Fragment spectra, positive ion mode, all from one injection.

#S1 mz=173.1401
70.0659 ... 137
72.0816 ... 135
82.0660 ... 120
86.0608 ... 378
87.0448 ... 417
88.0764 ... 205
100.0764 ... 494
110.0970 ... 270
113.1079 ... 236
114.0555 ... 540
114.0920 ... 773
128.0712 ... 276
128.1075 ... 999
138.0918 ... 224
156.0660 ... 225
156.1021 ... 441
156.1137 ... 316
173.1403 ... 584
Ion formula probably C7H17N4O+. Eluted at 0.8 min.

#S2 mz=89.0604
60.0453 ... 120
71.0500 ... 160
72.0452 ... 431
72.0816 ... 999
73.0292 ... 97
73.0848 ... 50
Neutral losses: H2O to 71.0500. Small ions: 73.0292 C3H5O2+, 71.0500 C4H7O+. No formula scored well. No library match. Eluted at 0.8 min.

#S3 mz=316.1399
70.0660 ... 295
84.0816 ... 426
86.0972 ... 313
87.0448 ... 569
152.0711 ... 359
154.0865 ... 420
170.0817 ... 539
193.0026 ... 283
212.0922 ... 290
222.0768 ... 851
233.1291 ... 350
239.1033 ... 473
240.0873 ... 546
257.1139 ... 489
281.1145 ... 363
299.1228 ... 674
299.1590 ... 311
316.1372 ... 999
Neutral losses: C6H10O4 to 170.0817, C6H10O5 to 154.0865. Small ions: 170.0817 C8H12NO3+, 152.0711 C8H10NO2+, 87.0448 C4H7O2+, 86.0972 C5H12N+, 84.0816 C5H10N+, 70.0660 C4H8N+. Often a marker: 86.0972 (leucine or isoleucine immonium), 84.0816 (lysine or pipecolate immonium), 70.0660 (proline immonium); isomers are possible. No formula scored well. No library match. Eluted at 0.9 min.

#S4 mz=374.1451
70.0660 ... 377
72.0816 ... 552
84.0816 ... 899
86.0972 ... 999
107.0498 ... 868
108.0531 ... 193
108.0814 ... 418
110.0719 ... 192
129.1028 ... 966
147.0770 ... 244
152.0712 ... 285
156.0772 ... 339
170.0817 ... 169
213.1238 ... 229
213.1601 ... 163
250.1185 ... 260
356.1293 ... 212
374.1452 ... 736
Ion C16H24NO9+, likely [M+H]+ of C16H23NO9; structure open. This scan alone may not settle the call. (p = 0.92). Eluted at 0.9 min.
Peaks:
374.1452 C16H24NO9+ precursor
170.0817 C8H12NO3+
152.0712 C8H10NO2+
108.0814 C7H10N+
107.0498 C7H7O+
86.0972 C5H12N+
84.0816 C5H10N+
72.0816 C4H10N+
70.0660 C4H8N+

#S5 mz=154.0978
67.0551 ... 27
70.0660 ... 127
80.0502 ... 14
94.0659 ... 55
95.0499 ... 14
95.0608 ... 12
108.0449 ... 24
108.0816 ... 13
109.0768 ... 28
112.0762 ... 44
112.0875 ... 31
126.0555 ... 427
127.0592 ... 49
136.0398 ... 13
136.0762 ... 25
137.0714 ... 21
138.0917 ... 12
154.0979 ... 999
The ion is C7H12N3O+. Eluted at 0.9 min.

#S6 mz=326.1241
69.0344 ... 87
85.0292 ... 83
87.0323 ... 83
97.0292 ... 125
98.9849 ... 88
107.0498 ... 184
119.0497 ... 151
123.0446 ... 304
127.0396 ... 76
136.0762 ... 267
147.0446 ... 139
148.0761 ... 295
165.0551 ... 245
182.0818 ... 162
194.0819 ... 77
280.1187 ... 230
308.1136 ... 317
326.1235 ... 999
The ion is C15H20NO7+. Class: Carboxylic acids and derivatives. (p = 1.00). Eluted at 0.9 min.
Peaks:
326.1235 C15H20NO7+ precursor
280.1187 C14H18NO5+
194.0819 C10H12NO3+
182.0818 C9H12NO3+
165.0551 C9H9O3+
148.0761 C9H10NO+
147.0446 C9H7O2+
136.0762 C8H10NO+
127.0396 C6H7O3+
123.0446 C7H7O2+
119.0497 C8H7O+
107.0498 C7H7O+
97.0292 C5H5O2+
85.0292 C4H5O2+
69.0344 C4H5O+

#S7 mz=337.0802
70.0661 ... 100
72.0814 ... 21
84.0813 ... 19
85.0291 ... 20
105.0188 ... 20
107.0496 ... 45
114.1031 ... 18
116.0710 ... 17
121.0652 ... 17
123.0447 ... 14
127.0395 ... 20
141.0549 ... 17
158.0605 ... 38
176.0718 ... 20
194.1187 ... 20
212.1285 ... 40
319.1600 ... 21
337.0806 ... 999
Small ions: 158.0605 C10H8NO+, 127.0395 C6H7O3+, 123.0447 C7H7O2+, 121.0652 C8H9O+, 116.0710 C5H10NO2+, 114.1031 C5H12N3+, 107.0496 C7H7O+, 105.0188 C3H5O4+, 85.0291 C4H5O2+, 84.0813 C5H10N+, 72.0814 C4H10N+. Often a marker: 84.0813 (lysine or pipecolate immonium); isomers are possible. No formula scored well. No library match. Eluted at 1.3 min.

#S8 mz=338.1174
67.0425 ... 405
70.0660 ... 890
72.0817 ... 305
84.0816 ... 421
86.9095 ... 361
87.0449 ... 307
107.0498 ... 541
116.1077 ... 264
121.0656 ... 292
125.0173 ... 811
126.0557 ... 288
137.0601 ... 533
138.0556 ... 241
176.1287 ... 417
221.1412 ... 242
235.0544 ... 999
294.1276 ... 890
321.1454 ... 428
Neutral losses: CO2 to 294.1276. Small ions: 138.0556 C7H8NO2+, 126.0557 C6H8NO2+, 121.0656 C8H9O+, 116.1077 C6H14NO+, 107.0498 C7H7O+, 87.0449 C4H7O2+, 84.0816 C5H10N+, 72.0817 C4H10N+, 70.0660 C4H8N+. Often a marker: 84.0816 (lysine or pipecolate immonium), 70.0660 (proline immonium); isomers are possible. No formula scored well. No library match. Eluted at 0.9 min.

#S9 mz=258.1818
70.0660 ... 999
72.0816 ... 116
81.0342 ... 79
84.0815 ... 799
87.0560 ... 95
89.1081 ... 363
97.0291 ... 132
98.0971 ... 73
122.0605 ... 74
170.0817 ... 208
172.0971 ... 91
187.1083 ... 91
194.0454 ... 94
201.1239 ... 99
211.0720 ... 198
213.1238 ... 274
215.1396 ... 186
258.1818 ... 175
Ion formula probably C12H24N3O3+. (p = 0.51). Eluted at 0.8 min.
Peaks:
258.1818 C12H24N3O3+ precursor
215.1396 C10H19N2O3+
213.1238 C10H17N2O3+
201.1239 C9H17N2O3+
187.1083 C8H15N2O3+
172.0971 C8H14NO3+
170.0817 C8H12NO3+
122.0605 C7H8NO+
98.0971 C6H12N+
97.0291 C5H5O2+
89.1081 C4H13N2+
87.0560 C3H7N2O+
84.0815 C5H10N+
81.0342 C5H5O+
72.0816 C4H10N+
70.0660 C4H8N+

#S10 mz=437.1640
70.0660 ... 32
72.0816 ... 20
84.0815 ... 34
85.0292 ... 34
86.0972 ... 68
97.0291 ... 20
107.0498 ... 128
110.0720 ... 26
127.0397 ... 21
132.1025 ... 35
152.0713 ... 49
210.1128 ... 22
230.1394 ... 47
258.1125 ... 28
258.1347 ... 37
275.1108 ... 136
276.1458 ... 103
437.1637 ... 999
Neutral losses: C6H10O5 to 275.1108. Small ions: 152.0713 C8H10NO2+, 132.1025 C6H14NO2+, 127.0397 C6H7O3+, 110.0720 C5H8N3+, 107.0498 C7H7O+, 97.0291 C5H5O2+, 86.0972 C5H12N+, 85.0292 C4H5O2+, 84.0815 C5H10N+, 72.0816 C4H10N+. Often a marker: 110.0720 (histidine immonium), 86.0972 (leucine or isoleucine immonium), 84.0815 (lysine or pipecolate immonium); isomers are possible. No formula scored well. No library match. Eluted at 0.9 min.

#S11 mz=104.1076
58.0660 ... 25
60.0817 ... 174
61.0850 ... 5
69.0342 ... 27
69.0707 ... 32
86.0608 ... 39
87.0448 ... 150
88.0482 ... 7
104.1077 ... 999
Choline, C[N+](C)(C)CCO; C5H14NO, [M]+. No standard was run. Class: Organonitrogen compounds. This scan alone may not settle the call. (p = 0.91). Eluted at 0.9 min.
Peaks:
104.1077 C5H14NO+ precursor
69.0707 C5H9+
60.0817 C3H10N+ protonated trimethylamine
58.0660 C3H8N+ dimethyliminium
Candidates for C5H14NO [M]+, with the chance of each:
0.91 Choline, C[N+](C)(C)CCO
0.09 other

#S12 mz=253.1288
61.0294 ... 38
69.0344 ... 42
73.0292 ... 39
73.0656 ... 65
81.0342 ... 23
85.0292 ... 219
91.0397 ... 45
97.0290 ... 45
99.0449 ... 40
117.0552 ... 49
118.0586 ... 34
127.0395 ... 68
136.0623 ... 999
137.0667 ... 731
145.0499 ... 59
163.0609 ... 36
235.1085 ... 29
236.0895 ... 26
The ion is C10H21O7+. This scan alone may not settle the call. Eluted at 0.9 min.

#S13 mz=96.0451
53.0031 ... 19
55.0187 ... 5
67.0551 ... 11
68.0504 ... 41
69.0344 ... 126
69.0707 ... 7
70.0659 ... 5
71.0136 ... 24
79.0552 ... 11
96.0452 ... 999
Neutral losses: HCN to 69.0344, CO to 68.0504. Small ions: 69.0344 C4H5O+. No formula scored well. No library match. Eluted at 1.2 min.

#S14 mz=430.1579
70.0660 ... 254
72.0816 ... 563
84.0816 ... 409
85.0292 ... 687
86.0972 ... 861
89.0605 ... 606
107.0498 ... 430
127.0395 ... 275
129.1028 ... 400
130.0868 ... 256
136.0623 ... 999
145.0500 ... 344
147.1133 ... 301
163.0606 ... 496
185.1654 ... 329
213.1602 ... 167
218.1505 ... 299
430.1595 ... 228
Ion formula probably C16H24N5O9+. (p = 0.65). Eluted at 0.9 min.
Peaks:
430.1595 C16H24N5O9+ precursor
218.1505 C9H20N3O3+
213.1602 C11H21N2O2+
185.1654 C10H21N2O+
163.0606 C6H11O5+
147.1133 C6H15N2O2+
145.0500 C6H9O4+
136.0623 C5H6N5+
130.0868 C6H12NO2+
129.1028 C6H13N2O+
127.0395 C6H7O3+
107.0498 C7H7O+
89.0605 C4H9O2+
86.0972 C5H12N+
85.0292 C4H5O2+
84.0816 C5H10N+
72.0816 C4H10N+
70.0660 C4H8N+
Candidates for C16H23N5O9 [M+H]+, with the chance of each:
0.08 Nc1ncnc2c1ncn2C1OC(CO)C(OC2OC(CO)C(O)C(O)C2O)C1O
0.03 Nc1ncnc2c1ncn2C1OC(COC2OC(CO)C(O)C(O)C2O)C(O)C1O (in silico)
0.89 other

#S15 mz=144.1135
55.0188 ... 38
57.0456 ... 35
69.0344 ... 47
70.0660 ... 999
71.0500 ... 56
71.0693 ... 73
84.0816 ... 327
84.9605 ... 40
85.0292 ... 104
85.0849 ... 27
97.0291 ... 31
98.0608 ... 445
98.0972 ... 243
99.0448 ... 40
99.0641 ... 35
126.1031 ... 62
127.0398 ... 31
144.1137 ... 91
Ion C6H14N3O+, likely [M+H]+ of C6H13N3O; structure open. (p = 0.75). Eluted at 0.8 min.
Peaks:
144.1137 C6H14N3O+ precursor
126.1031 C6H12N3+
98.0608 C5H8NO+
84.0816 C5H10N+
71.0500 C4H7O+
70.0660 C4H8N+
69.0344 C4H5O+

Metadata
Species: Cyrtopodium glutiniferum
Mass spectrometer: Q Exactive Plus
Preparation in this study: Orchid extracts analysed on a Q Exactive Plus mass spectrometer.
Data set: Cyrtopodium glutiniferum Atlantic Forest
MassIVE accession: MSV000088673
